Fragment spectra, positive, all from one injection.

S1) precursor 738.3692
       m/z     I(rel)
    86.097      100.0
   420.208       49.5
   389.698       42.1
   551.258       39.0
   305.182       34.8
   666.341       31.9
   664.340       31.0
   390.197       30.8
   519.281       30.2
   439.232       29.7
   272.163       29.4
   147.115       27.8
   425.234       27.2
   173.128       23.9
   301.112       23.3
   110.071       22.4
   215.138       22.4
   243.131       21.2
Small ions: 110.071 C5H8N3+, 86.097 C5H12N+. Possible markers: 110.071 (histidine immonium), 86.097 (leucine or isoleucine immonium). No confident formula. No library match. Observed at 243 s.

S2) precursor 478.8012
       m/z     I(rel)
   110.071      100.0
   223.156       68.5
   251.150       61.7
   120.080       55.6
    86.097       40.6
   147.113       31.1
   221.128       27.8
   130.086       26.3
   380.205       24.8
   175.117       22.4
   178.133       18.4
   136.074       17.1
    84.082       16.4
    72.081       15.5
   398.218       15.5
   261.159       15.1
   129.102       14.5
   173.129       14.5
Small ions: 120.080 C8H10N+, 86.097 C5H12N+, 72.081 C4H10N+. Possible markers: 120.080 (phenylalanine immonium), 86.097 (leucine or isoleucine immonium). No confident formula. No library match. Observed at 245 s.

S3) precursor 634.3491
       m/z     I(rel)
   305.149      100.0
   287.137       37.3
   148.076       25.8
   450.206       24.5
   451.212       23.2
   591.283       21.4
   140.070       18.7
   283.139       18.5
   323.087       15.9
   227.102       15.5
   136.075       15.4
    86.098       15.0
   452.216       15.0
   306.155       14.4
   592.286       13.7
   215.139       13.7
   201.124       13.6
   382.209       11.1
Small ions: 136.075 C8H10NO+. Possible markers: 136.075 (tyrosine immonium). No confident formula. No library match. Observed at 260 s.

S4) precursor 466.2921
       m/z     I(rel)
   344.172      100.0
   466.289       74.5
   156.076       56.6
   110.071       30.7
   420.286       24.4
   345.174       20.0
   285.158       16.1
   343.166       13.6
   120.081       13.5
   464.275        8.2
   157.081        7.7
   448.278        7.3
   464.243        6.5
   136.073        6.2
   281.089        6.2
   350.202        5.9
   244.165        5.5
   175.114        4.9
Neutral losses: CH2O2 to 420.286. Small ions: 156.076 C6H10N3O2+, 120.081 C8H10N+. No confident formula. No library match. Observed at 268 s.

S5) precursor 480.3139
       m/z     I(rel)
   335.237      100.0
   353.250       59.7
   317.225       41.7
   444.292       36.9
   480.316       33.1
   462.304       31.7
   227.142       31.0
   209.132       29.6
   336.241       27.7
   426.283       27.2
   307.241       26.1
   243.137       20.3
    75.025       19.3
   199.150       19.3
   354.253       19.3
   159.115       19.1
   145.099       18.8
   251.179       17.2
[M+H]+ of C27H45NO4S, probably CSCCNC(=O)CCC(C)C1CCC2C3C(=O)CC4CC(O)CCC4(C)C3CC(O)C12C. (p = 0.72). Observed at 340 s.
Structure candidates for C27H45NO4S [M+H]+, most likely first: 0.72 CSCCNC(=O)CCC(C)C1CCC2C3C(=O)CC4CC(O)CCC4(C)C3CC(O)C12C; 0.28 something else
Assigned peaks: 480.316 = C27H46NO4S+ (precursor); 462.304 = C27H44NO3S+ (loss of H2O); 444.292 = C27H42NO2S+ (loss of 2 H2O); 426.283 = C27H40NOS+ (loss of 3 H2O); 353.250 = C21H37O2S+; 317.225 = C24H29+; 251.179 = C19H23+; 243.137 = C16H19O2+; 227.142 = C16H19O+; 209.132 = C16H17+; 199.150 = C12H23S+; 75.025 = C3H7S+

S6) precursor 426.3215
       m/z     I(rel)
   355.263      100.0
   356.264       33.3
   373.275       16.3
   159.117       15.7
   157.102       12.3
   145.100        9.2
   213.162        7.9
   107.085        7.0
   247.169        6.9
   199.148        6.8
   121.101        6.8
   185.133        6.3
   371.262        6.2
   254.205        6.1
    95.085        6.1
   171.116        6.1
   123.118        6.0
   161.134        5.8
[M+NH4]+ of C24H40O5; probably cholic acid, CC(CCC(=O)O)C1CCC2C3C(O)CC4CC(O)CCC4(C)C3CC(O)C12C or a near isomer. (p = 0.89). Observed at 348 s.
Structure candidates for C24H40O5 [M+NH4]+, most likely first: 0.28 cholic acid, CC(CCC(=O)O)C1CCC2C3C(O)CC4CC(O)CCC4(C)C3CC(O)C12C; 0.11 Muricholic acid, CC(CCC(=O)O)C1CCC2C3C(O)C(O)C4CC(O)CCC4(C)C3CCC12C; 0.05 avicholic acid, CC(CCC(=O)O)C1C(O)CC2C3C(O)CC4CC(O)CCC4(C)C3CCC21C; 0.05 CC(CCC(=O)O)C1CC2C3C(O)CC4CC(O)CCC4(C)C3CC(O)C2(C)C1; 0.04 CC(CCC(=O)O)C1CCC2C3C(O)CC4CC(O)CCC4(C)C3C(O)CC12C; 0.47 something else
Assigned peaks: 373.275 = C24H37O3+ (loss of 2 H2O + NH3); 355.263 = C24H35O2+ (loss of H9NO3); 213.162 = C16H21+; 199.148 = C15H19+; 185.133 = C14H17+; 171.116 = C13H15+; 157.102 = C12H13+; 145.100 = C11H13+; 121.101 = C9H13+; 107.085 = C8H11+; 95.085 = C7H11+

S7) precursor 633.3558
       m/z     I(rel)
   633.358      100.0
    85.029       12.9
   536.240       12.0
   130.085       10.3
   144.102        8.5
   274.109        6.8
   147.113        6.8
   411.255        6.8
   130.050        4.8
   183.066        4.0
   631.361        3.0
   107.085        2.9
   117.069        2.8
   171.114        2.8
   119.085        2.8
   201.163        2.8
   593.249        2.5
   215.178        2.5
Small ions: 144.102 C7H14NO2+, 130.050 C5H8NO3+, 119.085 C9H11+, 117.069 C9H9+, 107.085 C8H11+, 85.029 C4H5O2+. No confident formula. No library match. Observed at 384 s.

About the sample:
Species: Mus musculus
Instrument: maXis
Preparation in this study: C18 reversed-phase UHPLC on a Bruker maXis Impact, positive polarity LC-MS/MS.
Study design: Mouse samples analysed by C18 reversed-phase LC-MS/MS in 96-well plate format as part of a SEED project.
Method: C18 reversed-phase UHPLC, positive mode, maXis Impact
Dataset: SEED - select analysis files
